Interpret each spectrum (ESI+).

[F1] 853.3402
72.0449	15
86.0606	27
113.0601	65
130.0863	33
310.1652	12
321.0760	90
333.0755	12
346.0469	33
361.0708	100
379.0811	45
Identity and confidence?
By mass alone: 130.0863 C6H12NO2+, 113.0601 C6H9O2+, 86.0606 C4H8NO+, 72.0449 C3H6NO+. RT = 4.9 min

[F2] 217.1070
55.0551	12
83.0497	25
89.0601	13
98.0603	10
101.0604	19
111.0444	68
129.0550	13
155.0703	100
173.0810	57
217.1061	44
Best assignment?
Tentatively Lactone G (AA-DEG), O=C1CCCCC(=O)OCCOCCO1 (C10H16O5, [M+H]+). RT = 3.8 min.
Annotated peaks: 55.0551: C4H7+ | 83.0497: C5H7O+ | 89.0601: C4H9O2+ | 101.0604: C5H9O2+ | 111.0444: C6H7O2+ | 129.0550: C6H9O3+ (loss of C4H8O2) | 155.0703: C8H11O3+ (loss of C2H6O2) | 173.0810: C8H13O4+ (loss of C2H4O) | 217.1061: C10H17O5+ precursor
Ranked candidates for C10H16O5 [M+H]+: Lactone G (AA-DEG), O=C1CCCCC(=O)OCCOCCO1: 0.61 | not listed: 0.39

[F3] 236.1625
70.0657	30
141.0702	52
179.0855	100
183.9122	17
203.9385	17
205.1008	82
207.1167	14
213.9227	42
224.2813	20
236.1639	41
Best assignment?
By mass alone: 70.0657 C4H8N+. Commonly read as 70.0657 (proline immonium), though other structures fit. RT = 6.7 min

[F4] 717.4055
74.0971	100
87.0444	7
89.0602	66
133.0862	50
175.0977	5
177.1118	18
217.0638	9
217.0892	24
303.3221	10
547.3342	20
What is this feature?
By mass alone: 133.0862 C6H13O3+, 89.0602 C4H9O2+, 87.0444 C4H7O2+, 74.0971 C4H12N+. Commonly read as 133.0862 (polyethylene glycol unit), 89.0602 (polyethylene glycol unit), though other structures fit. RT = 4.1 min

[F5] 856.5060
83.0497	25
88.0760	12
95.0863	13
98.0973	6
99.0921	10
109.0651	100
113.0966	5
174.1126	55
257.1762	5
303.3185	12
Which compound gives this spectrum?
Tentatively CCCC(=O)OC1CC(=O)OC(C)CC=CC=CC(O)C(C)CC(CC=O)C(OC2OC(C)C(OC3CC(C)(O)C(OC(=O)CC(C)C)C(C)O3)C(N(C)C)C2O)C1OC or a related isomer (C44H73NO15, [M+H]+). RT = 7.5 min.
Annotated peaks: 83.0497: C5H7O+ | 88.0760: C4H10NO+ | 95.0863: C7H11+ | 98.0973: C6H12N+ | 109.0651: C7H9O+ | 113.0966: C7H13O+ | 174.1126: C8H16NO3+

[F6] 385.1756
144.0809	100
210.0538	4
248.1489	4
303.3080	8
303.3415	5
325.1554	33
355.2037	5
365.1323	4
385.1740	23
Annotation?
Likely formula C21H24N2O5 ([M+H]+, ion C21H25N2O5+). RT = 4.6 min.
Annotated peaks: 144.0809: C10H10N+ | 325.1554: C19H21N2O3+ (loss of C2H4O2) | 385.1740: C21H25N2O5+ precursor

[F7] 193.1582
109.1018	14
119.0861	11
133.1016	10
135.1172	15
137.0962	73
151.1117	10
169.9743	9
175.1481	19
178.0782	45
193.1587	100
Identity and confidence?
Likely formula C13H20O ([M+H]+, ion C13H21O+). RT = 6.7 min.
Annotated peaks: 109.1018: C8H13+ (loss of C5H8O) | 119.0861: C9H11+ (loss of C4H10O) | 133.1016: C10H13+ (loss of C3H8O) | 135.1172: C10H15+ (loss of C3H6O) | 137.0962: C9H13O+ (loss of C4H8) | 151.1117: C10H15O+ (loss of C3H6) | 175.1481: C13H19+ (loss of H2O) | 193.1587: C13H21O+ precursor
Ranked candidates for C13H20O [M+H]+: Ionone, CC(=O)C=CC1C(C)=CCCC1(C)C: 0.14 | 3,5,5-trimethyl-6-(2-methylprop-1-enyl)cyclohex-3-en-1-one, CC(C)=CC1C(=O)CC(C)=CC1(C)C: 0.05 | C=C1CC(C)(C)C=C(CC(C)C)C1=O: 0.04 | Cycloionone, CC1=CC=C2C(C)(C)CCCC2(C)O1: 0.04 | not listed: 0.73

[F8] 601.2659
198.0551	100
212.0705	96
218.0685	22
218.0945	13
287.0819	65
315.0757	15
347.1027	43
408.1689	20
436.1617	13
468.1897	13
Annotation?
Unassigned. RT = 5.8 min

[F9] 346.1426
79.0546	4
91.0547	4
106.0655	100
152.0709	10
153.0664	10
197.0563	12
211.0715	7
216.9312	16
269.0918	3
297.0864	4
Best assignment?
By mass alone: 153.0664 C7H9N2O2+, 152.0709 C8H10NO2+, 106.0655 C7H8N+. RT = 3.0 min

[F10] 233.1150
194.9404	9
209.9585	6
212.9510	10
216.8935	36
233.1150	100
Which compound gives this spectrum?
Ion formula C12H18NaO3+; adduct and structure open. This ion alone may not settle the call. RT = 6.1 min

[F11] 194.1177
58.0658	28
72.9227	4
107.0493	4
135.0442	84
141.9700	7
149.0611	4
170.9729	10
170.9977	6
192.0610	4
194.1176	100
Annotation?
Ion formula probably C11H16NO2+. This spectrum alone may not be enough to confirm it. RT = 4.3 min.
Annotated peaks: 58.0658: C3H8N+ | 107.0493: C7H7O+ (loss of C4H9NO) | 135.0442: C8H7O2+ (loss of C3H9N) | 194.1176: C11H16NO2+ precursor

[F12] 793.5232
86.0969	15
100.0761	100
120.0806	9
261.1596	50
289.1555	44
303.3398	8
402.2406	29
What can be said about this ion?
Ion formula probably C44H69N6O7+. RT = 7.6 min.
Annotated peaks: 86.0969: C5H12N+ | 100.0761: C5H10NO+ | 120.0806: C8H10N+ | 261.1596: C15H21N2O2+ | 289.1555: C16H21N2O3+

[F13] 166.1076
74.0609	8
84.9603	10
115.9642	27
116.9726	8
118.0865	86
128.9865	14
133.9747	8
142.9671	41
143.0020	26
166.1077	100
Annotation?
Ion formula C6H16NO4+; adduct and structure open. RT = 6.9 min

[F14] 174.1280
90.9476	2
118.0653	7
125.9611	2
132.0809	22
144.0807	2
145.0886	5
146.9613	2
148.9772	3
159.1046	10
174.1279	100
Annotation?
[M+H]+ of C12H15N; probably 2,2,4-Trimethyl-1,2-dihydroquinoline, CC1=CC(C)(C)Nc2ccccc21 or a near isomer. RT = 4.2 min.
Annotated peaks: 118.0653: C8H8N+ (loss of C4H8) | 132.0809: C9H10N+ (loss of C3H6) | 144.0807: C10H10N+ (loss of C2H6) | 145.0886: C10H11N+• | 159.1046: C11H13N+• | 174.1279: C12H16N+ precursor
Ranked candidates for C12H15N [M+H]+: 2,2,4-Trimethyl-1,2-dihydroquinoline, CC1=CC(C)(C)Nc2ccccc21: 0.40 | not listed: 0.60

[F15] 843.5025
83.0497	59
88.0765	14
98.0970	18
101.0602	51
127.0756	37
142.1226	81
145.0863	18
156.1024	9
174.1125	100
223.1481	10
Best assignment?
By mass alone: 174.1125 C8H16NO3+, 156.1024 C8H14NO2+, 145.0863 C7H13O3+, 142.1226 C8H16NO+, 127.0756 C7H11O2+, 101.0602 C5H9O2+, 98.0970 C6H12N+, 83.0497 C5H7O+. RT = 4.4 min

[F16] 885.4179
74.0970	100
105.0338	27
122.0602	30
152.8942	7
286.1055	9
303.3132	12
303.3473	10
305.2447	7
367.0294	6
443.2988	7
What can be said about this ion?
By mass alone: 122.0602 C7H8NO+, 74.0970 C4H12N+. RT = 8.7 min

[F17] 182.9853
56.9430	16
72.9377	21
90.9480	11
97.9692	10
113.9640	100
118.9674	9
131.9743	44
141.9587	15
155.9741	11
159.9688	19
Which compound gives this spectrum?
Reads as inorganic or metal-containing ion. RT = 7.5 min

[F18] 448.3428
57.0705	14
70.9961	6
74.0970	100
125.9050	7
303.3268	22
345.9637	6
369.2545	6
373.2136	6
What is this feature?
Ranked ion formulas (unconfirmed): C27H46NO4+ (score 0.29, explains 32%). By mass alone: 74.0970 C4H12N+. RT = 7.3 min

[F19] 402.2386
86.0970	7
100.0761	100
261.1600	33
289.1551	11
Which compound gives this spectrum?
Ranked ion formulas (unconfirmed): C22H32N3O4+ (score 0.81, explains 100%). Top candidate: [M+H]+ of C22H31N3O4. Under C22H32N3O4+: peaks explained: 289.1551 C16H21N2O3+, 261.1600 C15H21N2O2+, 100.0761 C5H10NO+, 86.0970 C5H12N+. RT = 7.6 min

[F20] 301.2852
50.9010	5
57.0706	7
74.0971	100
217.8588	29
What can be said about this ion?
Ion formula probably C17H37N2O2+. RT = 7.5 min.
Annotated peaks: 57.0706: C4H9+ | 74.0971: C4H12N+

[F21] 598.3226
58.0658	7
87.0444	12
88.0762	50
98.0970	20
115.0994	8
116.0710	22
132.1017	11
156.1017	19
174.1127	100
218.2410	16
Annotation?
Tentatively COC1C(OC(C)=O)CC(=O)OC(C)CC=CC=CC(=O)C(C)CC(CC=O)C1OC1OC(C)C(O)C(N(C)C)C1O or a related isomer (C30H47NO11, [M+H]+). Likely class: Organooxygen compounds. RT = 4.4 min.
Annotated peaks: 58.0658: C3H8N+ | 87.0444: C4H7O2+ | 88.0762: C4H10NO+ | 98.0970: C6H12N+ | 116.0710: C5H10NO2+ | 132.1017: C6H14NO2+ | 156.1017: C8H14NO2+ | 174.1127: C8H16NO3+
Ranked candidates for C30H47NO11 [M+H]+: COC1C(OC(C)=O)CC(=O)OC(C)CC=CC=CC(=O)C(C)CC(CC=O)C1OC1OC(C)C(O)C(N(C)C)C1O: 0.41 | not listed: 0.59

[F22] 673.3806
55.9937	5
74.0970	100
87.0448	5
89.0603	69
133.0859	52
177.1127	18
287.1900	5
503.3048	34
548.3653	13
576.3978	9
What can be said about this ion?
By mass alone: 133.0859 C6H13O3+, 89.0603 C4H9O2+, 74.0970 C4H12N+. Commonly read as 133.0859 (polyethylene glycol unit), 89.0603 (polyethylene glycol unit), though other structures fit. RT = 3.9 min

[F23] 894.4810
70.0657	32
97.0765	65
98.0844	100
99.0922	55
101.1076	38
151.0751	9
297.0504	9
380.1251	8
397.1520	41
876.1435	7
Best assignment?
By mass alone: 101.1076 C5H13N2+, 99.0922 C5H11N2+, 97.0765 C5H9N2+, 70.0657 C4H8N+. Commonly read as 70.0657 (proline immonium), though other structures fit. RT = 7.7 min

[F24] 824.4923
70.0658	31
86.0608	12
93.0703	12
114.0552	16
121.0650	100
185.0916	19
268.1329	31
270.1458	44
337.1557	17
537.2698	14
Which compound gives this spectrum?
By mass alone: 121.0650 C8H9O+, 114.0552 C5H8NO2+, 93.0703 C7H9+. RT = 8.3 min

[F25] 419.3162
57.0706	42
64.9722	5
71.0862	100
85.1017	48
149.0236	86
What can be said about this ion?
Likely formula C26H42O4 ([M+H]+, ion C26H43O4+). RT = 5.9 min.
Annotated peaks: 57.0706: C4H9+ | 71.0862: C5H11+ | 85.1017: C6H13+ | 149.0236: C8H5O3+
Ranked candidates for C26H42O4 [M+H]+: Diisononyl phthalate, CC(C)CCCCCCOC(=O)c1ccccc1C(=O)OCCCCCCC(C)C: 0.30 | Bis(3,5,5-trimethylhexyl) phthalate, CC(CCOC(=O)c1ccccc1C(=O)OCCC(C)CC(C)(C)C)CC(C)(C)C: 0.05 | bis(2,4-dimethylheptyl) benzene-1,2-dicarboxylate, CCCC(C)CC(C)COC(=O)c1ccccc1C(=O)OCC(C)CC(C)CCC: 0.03 | not listed: 0.62

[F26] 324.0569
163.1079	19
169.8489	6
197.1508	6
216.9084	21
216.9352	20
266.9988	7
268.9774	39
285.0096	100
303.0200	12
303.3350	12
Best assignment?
Reads as siloxane background ion. RT = 5.5 min

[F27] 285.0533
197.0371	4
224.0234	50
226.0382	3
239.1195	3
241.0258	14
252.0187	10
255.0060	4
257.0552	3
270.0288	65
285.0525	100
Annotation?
Likely formula C13H13ClO5 ([M+H]+, ion C13H14ClO5+). RT = 7.7 min.
Annotated peaks: 197.0371: C10H10ClO2+ (loss of C3H4O3) | 224.0234: C11H9ClO3+• | 241.0258: C11H10ClO4+ (loss of C2H4O) | 252.0187: C12H9ClO4+• | 255.0060: C11H8ClO5+ (loss of C2H6) | 270.0288: C12H11ClO5+• | 285.0525: C13H14ClO5+ precursor
Ranked candidates for C13H13ClO5 [M+H]+: COc1cc2c(C)c(CO)oc(=O)c2c(OC)c1Cl (in silico): 0.07 | COc1cc2oc(=O)c(OC)c(OC)c2c(C)c1Cl (in silico): 0.03 | not listed: 0.90

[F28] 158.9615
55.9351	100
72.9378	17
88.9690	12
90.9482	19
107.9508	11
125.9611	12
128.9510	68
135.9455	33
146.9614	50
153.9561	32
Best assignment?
Reads as inorganic or metal-containing ion. RT = 3.0 min

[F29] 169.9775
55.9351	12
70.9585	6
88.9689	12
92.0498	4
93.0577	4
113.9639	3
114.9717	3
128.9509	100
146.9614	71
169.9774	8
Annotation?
Reads as inorganic or metal-containing ion. RT = 8.2 min

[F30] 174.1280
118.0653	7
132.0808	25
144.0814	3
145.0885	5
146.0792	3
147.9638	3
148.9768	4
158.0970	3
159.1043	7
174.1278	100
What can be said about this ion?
Likely 2,2,4-Trimethyl-1,2-dihydroquinoline, CC1=CC(C)(C)Nc2ccccc21 (C12H15N, [M+H]+). Likely class: Quinolines and derivatives. RT = 5.0 min.
Annotated peaks: 118.0653: C8H8N+ (loss of C4H8) | 132.0808: C9H10N+ (loss of C3H6) | 144.0814: C10H10N+ (loss of C2H6) | 145.0885: C10H11N+• | 158.0970: C11H12N+ (loss of CH4) | 159.1043: C11H13N+• | 174.1278: C12H16N+ precursor
Ranked candidates for C12H15N [M+H]+: 2,2,4-Trimethyl-1,2-dihydroquinoline, CC1=CC(C)(C)Nc2ccccc21: 0.88 | not listed: 0.12

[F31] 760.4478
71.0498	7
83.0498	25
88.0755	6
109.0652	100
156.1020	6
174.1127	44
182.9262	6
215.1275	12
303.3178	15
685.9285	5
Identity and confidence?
Tentatively COC1C(O)CC(=O)OC(C)CC=CC(O)C(C)CC(CC=O)C1OC1OC(C)C(OC2CC(C)(O)C(OC(=O)CC(C)C)C(C)O2)C(N(C)C)C1O or a related isomer (C38H65NO14, [M+H]+). RT = 5.7 min.
Annotated peaks: 71.0498: C4H7O+ | 83.0498: C5H7O+ | 88.0755: C4H10NO+ | 109.0652: C7H9O+ | 156.1020: C8H14NO2+ | 174.1127: C8H16NO3+ | 215.1275: C11H19O4+

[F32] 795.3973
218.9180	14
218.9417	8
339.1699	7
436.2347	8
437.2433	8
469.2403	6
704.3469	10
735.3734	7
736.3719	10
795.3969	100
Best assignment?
Ion formula probably C45H55N4O9+. RT = 5.0 min.
Annotated peaks: 339.1699: C20H23N2O3+ | 436.2347: C23H34NO7+ | 437.2433: C26H33N2O4+ | 469.2403: C32H29N4+ | 704.3469: C43H48N2O7+• | 736.3719: C44H52N2O8+• | 795.3969: C45H55N4O9+ precursor
Ranked candidates for C45H54N4O9 [M+H]+: CCC1=CC2CC(C(=O)OC)(c3cc4c(cc3OC)N(C)C3C(O)(C(=O)OC)C(OC(C)=O)C5(CC)C=CCN6CCC43C65)c3[nH]c4ccccc4c3C[N+]([O-])(C1)C2: 0.17 | CCC12C=CCN3CCC4(c5cc(C6(C(=O)OC)CC7CC(C)CN(CCc8c6[nH]c6ccccc86)C7)c(OC)cc5N(C=O)C4C(O)(C(=O)OC)C1OC(C)=O)C32: 0.07 | CCC1=CC2CN(C1)CC1=C([NH+]([O-])c3ccccc31)C(C(=O)OC)(c1cc3c(cc1OC)N(C)C1C(O)(C(=O)OC)C(OC(C)=O)C4(CC)C=CCN5CCC31C54)C2: 0.04 | CCC1=CCN2CCC34c5cc(C6(C(=O)OC)CC7CC(C(C)=O)CN(Cc8c6[nH]c6ccccc86)C7)c(OC)cc5N(C)C3C(O)(C(=O)OC)C(OC(C)=O)C1C24: 0.04 | not listed: 0.68

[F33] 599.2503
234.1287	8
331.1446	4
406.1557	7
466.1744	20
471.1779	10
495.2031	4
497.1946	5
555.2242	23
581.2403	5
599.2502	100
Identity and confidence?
Ranked ion formulas (unconfirmed): C30H41ClN2NaO7+ (score 0.34, explains 92%). Neutral losses: H2O to 581.2403. RT = 4.6 min

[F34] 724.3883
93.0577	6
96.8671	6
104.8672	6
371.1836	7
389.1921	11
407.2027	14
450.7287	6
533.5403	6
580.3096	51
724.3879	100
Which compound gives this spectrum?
Tentatively Turimycin, COC1C(O)CC(=O)OC(C)CC=CC=CC(O)C(C)CC(CC=O)C1OC1OC(C)C(OC2CC(C)(O)C(O)C(C)O2)C(N(C)C)C1O (C35H59NO13, [M+Na]+). RT = 4.5 min.
Annotated peaks: 93.0577: C6H7N+• | 371.1836: C20H28NaO5+ | 580.3096: C28H47NNaO10+ | 724.3879: C35H59NNaO13+ precursor
Ranked candidates for C35H59NO13 [M+Na]+: Turimycin, COC1C(O)CC(=O)OC(C)CC=CC=CC(O)C(C)CC(CC=O)C1OC1OC(C)C(OC2CC(C)(O)C(O)C(C)O2)C(N(C)C)C1O: 0.55 | not listed: 0.45

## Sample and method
Acquired on: Q Exactive HF
Preparation in this study: Natural product mixture at 5 ug/mL; Q Exactive HF; acquisition modes DDA, DIA (SWATH-like) and AIF.
Material: mixture of natural product standards
Dose: 5 ug/mL
Run type: standard
Method: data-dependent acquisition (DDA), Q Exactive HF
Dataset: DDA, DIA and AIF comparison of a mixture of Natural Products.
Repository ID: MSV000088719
